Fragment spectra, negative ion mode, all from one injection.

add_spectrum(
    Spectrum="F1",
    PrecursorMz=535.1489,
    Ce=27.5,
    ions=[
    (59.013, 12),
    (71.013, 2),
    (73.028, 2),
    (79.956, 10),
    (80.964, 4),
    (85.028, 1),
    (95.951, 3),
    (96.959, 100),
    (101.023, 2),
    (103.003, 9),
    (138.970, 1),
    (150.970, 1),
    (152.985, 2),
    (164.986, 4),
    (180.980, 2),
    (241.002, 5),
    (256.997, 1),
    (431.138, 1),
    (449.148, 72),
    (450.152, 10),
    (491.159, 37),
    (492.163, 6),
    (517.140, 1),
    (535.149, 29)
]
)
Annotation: Mass differences fit CO2 to 491.159, C3H2O3 to 449.148. Formula: undetermined. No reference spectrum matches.

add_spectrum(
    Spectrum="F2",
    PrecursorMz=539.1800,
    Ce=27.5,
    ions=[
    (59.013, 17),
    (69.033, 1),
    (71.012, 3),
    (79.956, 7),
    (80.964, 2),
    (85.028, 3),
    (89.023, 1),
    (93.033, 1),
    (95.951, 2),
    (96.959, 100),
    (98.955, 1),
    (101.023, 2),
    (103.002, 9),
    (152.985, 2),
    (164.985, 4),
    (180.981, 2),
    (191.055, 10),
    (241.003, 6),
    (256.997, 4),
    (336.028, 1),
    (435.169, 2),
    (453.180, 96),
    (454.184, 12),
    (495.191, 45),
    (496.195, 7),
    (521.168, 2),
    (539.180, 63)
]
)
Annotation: Mass differences fit CO2 to 495.191, C3H2O3 to 453.180. Formula: undetermined. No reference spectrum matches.

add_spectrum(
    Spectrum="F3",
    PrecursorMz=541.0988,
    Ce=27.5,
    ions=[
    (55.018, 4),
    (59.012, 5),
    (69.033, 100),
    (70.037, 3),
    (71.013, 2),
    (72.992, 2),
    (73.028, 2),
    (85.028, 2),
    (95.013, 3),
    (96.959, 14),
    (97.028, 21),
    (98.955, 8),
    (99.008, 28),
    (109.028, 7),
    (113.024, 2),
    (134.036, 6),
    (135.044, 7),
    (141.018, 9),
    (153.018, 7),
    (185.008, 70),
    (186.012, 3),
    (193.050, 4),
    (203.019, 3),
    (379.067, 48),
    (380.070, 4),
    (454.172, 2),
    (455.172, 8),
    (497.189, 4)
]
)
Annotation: C26H21O13-; most likely C26H22O13 as [M-H]-. No structure assigned.

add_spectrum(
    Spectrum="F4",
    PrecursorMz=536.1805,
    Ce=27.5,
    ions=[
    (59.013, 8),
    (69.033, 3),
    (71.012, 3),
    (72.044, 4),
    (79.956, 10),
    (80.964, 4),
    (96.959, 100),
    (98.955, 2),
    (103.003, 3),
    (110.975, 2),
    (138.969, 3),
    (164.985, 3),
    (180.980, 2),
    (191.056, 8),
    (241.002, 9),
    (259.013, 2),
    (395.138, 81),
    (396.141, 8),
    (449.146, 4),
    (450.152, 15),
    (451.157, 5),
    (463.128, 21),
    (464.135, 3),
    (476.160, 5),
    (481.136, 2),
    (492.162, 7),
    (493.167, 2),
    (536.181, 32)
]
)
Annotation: Tentative composition C22H34NO12S-.

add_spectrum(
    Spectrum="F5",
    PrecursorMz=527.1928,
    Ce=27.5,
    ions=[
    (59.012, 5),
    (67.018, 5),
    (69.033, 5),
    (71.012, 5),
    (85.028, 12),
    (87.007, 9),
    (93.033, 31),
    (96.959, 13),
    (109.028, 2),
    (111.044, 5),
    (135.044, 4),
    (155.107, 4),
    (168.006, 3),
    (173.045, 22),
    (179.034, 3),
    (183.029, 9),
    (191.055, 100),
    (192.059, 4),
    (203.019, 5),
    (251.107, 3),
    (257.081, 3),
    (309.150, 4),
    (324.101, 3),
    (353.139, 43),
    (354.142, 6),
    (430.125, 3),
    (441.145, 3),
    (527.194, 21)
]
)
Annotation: Tentative formulas, best first: C29H27N4O6-, score 0.16. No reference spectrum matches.

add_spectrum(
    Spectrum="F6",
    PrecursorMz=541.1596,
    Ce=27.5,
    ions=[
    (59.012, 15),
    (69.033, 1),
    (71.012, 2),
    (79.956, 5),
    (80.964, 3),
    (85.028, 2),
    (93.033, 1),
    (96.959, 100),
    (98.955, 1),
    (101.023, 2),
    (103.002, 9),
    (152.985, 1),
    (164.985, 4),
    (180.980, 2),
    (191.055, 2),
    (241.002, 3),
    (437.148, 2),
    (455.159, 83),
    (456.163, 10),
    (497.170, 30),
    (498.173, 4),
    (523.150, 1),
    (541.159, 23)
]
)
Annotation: Tentative composition C21H33O14S-.

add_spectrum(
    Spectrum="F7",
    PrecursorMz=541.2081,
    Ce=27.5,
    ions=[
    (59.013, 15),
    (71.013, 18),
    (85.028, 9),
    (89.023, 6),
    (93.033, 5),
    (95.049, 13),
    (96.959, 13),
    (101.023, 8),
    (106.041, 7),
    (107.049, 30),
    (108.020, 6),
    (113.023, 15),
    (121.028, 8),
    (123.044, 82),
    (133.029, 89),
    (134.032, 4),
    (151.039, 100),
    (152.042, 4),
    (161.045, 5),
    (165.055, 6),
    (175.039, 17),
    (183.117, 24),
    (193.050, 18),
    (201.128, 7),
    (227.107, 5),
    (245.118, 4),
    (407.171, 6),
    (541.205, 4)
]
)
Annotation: Small ions: 108.020 C4H2N3O-, 106.041 C5H4N3-. Formula: undetermined. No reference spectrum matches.

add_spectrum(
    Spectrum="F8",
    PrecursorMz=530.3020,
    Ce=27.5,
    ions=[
    (59.013, 1),
    (70.103, 1),
    (71.013, 1),
    (75.007, 1),
    (78.958, 18),
    (85.028, 2),
    (113.023, 2),
    (152.995, 5),
    (168.042, 3),
    (224.069, 8),
    (242.079, 1),
    (255.233, 100, "C16H31O2-"),
    (256.236, 10),
    (279.233, 3),
    (280.236, 4),
    (480.310, 60),
    (481.313, 10),
    (530.305, 6, "C24H50ClNO7P- precursor")
]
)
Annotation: Likely the lipid LPC 16:0 (C24H50NO7P, [M+Cl]-). Confidence 0.85.

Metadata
Study organism: Oenanthe javanica
Mass spectrometer: Q Exactive
Project: Reference metabolome of Oenanthe javanica, several tissues, redundant spectra removed
